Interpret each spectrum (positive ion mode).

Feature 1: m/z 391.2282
over 50%	373.2210 [C19H33O7+ (loss of H2O)]
20 to 50%	374.2249 355.2098 [C19H31O6+ (loss of 2 H2O)] 217.1418 [C11H21O4+ (loss of C8H14O4)]
5 to 20%	389.1930 277.2148 [C18H29O2+ (loss of CH6O6)] 262.1151 245.1363 [C12H21O5+ (loss of C7H14O3)] 232.1210 231.1213 [C11H19O5+ (loss of C8H16O3)] 213.1100 [C11H17O4+ (loss of C8H18O4)] 183.0989 [C10H15O3+] 175.0947 [C8H15O4+] 157.0849 [C8H13O3+] 107.0833 [C8H11+]
up to 5%	389.1526 375.2220 356.2155 327.1276 323.0837 279.0873 269.1378 265.0626 227.1243 203.1276 [C10H19O4+ (loss of C9H16O4)] 195.0989 [C11H15O3+ (loss of C8H20O5)] 189.1090 181.1200 [C11H17O2+] 176.1009 163.1324 149.0964 149.0617 139.0738 129.0885 [C7H13O2+] 125.0594 [C7H9O2+] 111.0852
-> Best ion formula, uncertain: C19H35O8+. Elutes at 3.9 min.

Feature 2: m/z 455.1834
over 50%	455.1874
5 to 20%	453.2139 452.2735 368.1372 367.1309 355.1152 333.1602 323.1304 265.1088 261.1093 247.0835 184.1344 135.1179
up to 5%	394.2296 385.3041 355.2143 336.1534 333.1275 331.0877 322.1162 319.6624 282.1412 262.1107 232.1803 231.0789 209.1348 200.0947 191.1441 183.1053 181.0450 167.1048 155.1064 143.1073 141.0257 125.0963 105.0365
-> Best ion formula, uncertain: C20H32NaO10+. This ion alone may not settle the call. Elutes at 4.0 min.

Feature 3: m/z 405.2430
over 50%	387.2371 [C20H35O7+ (loss of H2O)] 245.1376 [C12H21O5+ (loss of C8H16O3)] 217.1433 [C11H21O4+ (loss of C9H16O4)]
20 to 50%	388.2403 369.2273 [C20H33O6+ (loss of 2 H2O)] 227.1270 [C12H19O4+ (loss of C8H18O4)] 163.0751 [C10H11O2+]
5 to 20%	403.1716 385.2233 378.1271 371.2100 370.2326 339.2270 333.2447 331.1755 [C16H27O7+ (loss of C4H10O)] 310.1099 269.1407 265.0976 261.1114 247.0937 231.1230 [C11H19O5+ (loss of C9H18O3)] 228.1286 218.1460 213.1094 [C11H17O4+ (loss of C9H20O4)] 209.0798 [C11H13O4+ (loss of C9H24O4)] 203.0765 189.1129 [C9H17O4+] 183.0628 [C9H11O4+] 171.1000 [C9H15O3+] 157.0890 149.0969 [C10H13O+] 143.1069 [C8H15O2+] 135.0814 [C9H11O+] 127.1127 [C8H15O+] 105.0322 [C7H5O+] 97.1025 [C7H13+]
-> Best ion formula, uncertain: C20H37O8+. Elutes at 4.1 min.

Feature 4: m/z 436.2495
over 50%	401.2156 [C20H33O8+ (loss of H2O + NH3)] 245.1350 [C12H21O5+ (loss of C8H17NO4)] 231.1210 [C11H19O5+] 227.1261 [C12H19O4+] 213.1122 [C11H17O4+]
20 to 50%	434.2262 433.1897 415.1979 403.2094 402.2224 399.2272 384.1732 383.2047 [C20H31O7+ (loss of 2 H2O + NH3)] 276.1621 218.1339 114.0976 105.0337 [C7H5O+] 95.0840 [C7H11+]
5 to 20%	405.2360 386.3506 382.2700 366.2438 [C17H36NO7+ (loss of C3H2O2)] 348.1156 310.1439 295.0285 261.1227 259.1329 246.1384 226.0772 193.1172 167.1060 [C10H15O2+] 127.1033 127.0742 [C7H11O2+] 125.0985 115.0744 [C6H11O2+] 105.0732
-> Ion formula C20H38NO9+; adduct and structure open. This scan alone may not settle the call. (p = 0.94). Elutes at 4.0 min.

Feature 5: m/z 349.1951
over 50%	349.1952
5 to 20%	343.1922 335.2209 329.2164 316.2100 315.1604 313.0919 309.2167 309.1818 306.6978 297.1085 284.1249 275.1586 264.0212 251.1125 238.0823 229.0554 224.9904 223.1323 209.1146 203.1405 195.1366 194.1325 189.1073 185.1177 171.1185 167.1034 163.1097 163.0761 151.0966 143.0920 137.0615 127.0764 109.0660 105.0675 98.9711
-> Best ion formula, uncertain: C18H30NaO5+. This ion alone may not settle the call. Elutes at 4.0 min.

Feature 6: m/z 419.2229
over 50%	401.2145 [C20H33O8+ (loss of H2O)] 227.1271 [C12H19O4+ (loss of C8H16O5)]
20 to 50%	402.2191 383.2047 [C20H31O7+ (loss of 2 H2O)] 245.1379 [C12H21O5+ (loss of C8H14O4)] 231.1219 [C11H19O5+ (loss of C9H16O4)] 213.1112 [C11H17O4+]
5 to 20%	384.2104 246.1434 228.1289 171.1002 [C9H15O3+] 125.0983
up to 5%	417.2174 403.2207 399.1084 387.2330 369.2333 261.1034 229.1347 221.1454 215.1190 214.1175 189.1104 178.1252 175.0931 163.0778 157.0850 111.0797 105.0339 97.1011
-> Best ion formula, uncertain: C20H35O9+. Elutes at 4.1 min.

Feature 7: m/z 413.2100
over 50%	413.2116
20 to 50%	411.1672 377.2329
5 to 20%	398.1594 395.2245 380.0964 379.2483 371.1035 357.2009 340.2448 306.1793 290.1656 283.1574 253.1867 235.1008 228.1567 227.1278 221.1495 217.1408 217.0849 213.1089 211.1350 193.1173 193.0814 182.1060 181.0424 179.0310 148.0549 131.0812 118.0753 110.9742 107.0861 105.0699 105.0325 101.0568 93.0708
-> Best ion formula, uncertain: C19H34NaO8+. This ion alone may not settle the call. Elutes at 3.9 min.

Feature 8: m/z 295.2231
over 50%	295.2232 [C18H31O3+ (precursor)] 277.2163 [C18H29O2+ (loss of H2O)]
5 to 20%	278.2171 275.1360 261.0997 259.2008 257.2442 257.1751 249.2226 [C17H29O+ (loss of CH2O2)] 241.0842 239.0745 230.1161 225.0922 195.1369 [C12H19O2+ (loss of C6H12O)] 189.1090 182.0311 181.1161 180.1395 179.1424 [C12H19O+ (loss of C6H12O2)] 175.1472 [C13H19+ (loss of C5H12O3)] 171.1011 [C9H15O3+ (loss of C9H16)] 163.0717 161.1323 [C12H17+ (loss of C6H14O3)] 155.1035 153.1222 151.1107 [C10H15O+ (loss of C8H16O2)] 149.1281 147.1168 [C11H15+ (loss of C7H16O3)] 137.0926 133.1035 133.0643 [C9H9O+ (loss of C9H22O2)] 125.0959 [C8H13O+ (loss of C10H18O2)] 123.1209 117.0623 107.0818 91.0522 [C7H7+]
-> Best ion formula, uncertain: C18H31O3+. This scan alone may not settle the call. (p = 0.86). Elutes at 4.1 min.

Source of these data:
Sample origin: Homo sapiens
Mass spectrometer: maXis
Study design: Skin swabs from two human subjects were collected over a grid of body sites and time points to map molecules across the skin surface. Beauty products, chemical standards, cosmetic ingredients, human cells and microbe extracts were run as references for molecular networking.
Material: skin swab
Title: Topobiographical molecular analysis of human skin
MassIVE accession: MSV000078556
